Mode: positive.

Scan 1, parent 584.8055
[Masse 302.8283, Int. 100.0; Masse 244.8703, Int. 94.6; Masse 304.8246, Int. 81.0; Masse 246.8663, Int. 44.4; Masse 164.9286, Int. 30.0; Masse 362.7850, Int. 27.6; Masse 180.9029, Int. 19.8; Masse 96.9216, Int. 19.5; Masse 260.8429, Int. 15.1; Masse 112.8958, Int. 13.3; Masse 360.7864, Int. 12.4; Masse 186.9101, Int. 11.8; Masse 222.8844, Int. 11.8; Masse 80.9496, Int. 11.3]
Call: Reads as inorganic or metal-containing ion. (p = 0.80). RT = 0.2 min

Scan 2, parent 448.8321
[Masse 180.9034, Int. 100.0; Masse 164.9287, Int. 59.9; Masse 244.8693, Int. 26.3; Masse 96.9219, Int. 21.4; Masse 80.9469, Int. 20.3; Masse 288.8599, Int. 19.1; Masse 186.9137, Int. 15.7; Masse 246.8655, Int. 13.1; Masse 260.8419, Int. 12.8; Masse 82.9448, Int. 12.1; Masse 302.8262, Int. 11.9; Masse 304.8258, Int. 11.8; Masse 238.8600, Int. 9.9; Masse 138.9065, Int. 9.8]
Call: Reads as inorganic or metal-containing ion. (p = 0.80). RT = 0.2 min

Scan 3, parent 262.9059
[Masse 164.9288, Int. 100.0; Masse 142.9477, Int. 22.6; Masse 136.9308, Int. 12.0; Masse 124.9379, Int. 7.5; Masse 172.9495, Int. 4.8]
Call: Reads as inorganic or metal-containing ion. (p = 0.80). RT = 0.3 min

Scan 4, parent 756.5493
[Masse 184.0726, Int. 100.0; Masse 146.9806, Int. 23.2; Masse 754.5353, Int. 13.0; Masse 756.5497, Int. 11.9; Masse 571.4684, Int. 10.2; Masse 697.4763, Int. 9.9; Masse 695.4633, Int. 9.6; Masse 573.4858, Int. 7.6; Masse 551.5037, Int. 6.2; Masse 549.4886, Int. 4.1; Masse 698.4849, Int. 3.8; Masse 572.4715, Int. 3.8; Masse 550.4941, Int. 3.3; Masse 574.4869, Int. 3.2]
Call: Ion C42H79NO8P+, likely [M+H]+ of C42H78NO8P; structure open. Class: Glycerophospholipids. (p = 0.87). RT = 9.8 min

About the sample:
Sample origin: Mus musculus
Mass spectrometer: maXis
Study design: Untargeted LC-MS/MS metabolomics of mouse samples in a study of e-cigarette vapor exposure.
This injection: method: C18 reversed-phase UHPLC, positive mode, maXis Impact; extract: methanol
Title: SEED - - E-cig
Keywords: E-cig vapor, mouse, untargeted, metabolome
